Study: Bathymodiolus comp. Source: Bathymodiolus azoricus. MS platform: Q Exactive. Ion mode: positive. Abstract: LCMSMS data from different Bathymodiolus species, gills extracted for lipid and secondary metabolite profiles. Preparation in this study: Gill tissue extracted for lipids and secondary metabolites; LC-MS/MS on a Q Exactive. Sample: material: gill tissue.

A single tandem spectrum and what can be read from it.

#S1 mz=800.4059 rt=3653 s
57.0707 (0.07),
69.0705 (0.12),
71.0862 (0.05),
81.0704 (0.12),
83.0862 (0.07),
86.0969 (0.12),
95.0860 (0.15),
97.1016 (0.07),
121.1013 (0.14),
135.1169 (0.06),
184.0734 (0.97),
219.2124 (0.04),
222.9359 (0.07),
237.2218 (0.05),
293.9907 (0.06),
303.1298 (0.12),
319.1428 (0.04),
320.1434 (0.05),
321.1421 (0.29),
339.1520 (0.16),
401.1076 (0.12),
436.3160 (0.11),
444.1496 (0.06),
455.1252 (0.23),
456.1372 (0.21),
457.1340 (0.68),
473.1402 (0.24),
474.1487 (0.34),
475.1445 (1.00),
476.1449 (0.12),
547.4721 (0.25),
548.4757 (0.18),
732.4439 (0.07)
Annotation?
Fragments with one fitting formula: 135.1169 C10H15+, 121.1013 C9H13+, 97.1016 C7H13+, 95.0860 C7H11+, 86.0969 C5H12N+, 83.0862 C6H11+, 81.0704 C6H9+, 71.0862 C5H11+, 69.0705 C5H9+, 57.0707 C4H9+. No confident formula. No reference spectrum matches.
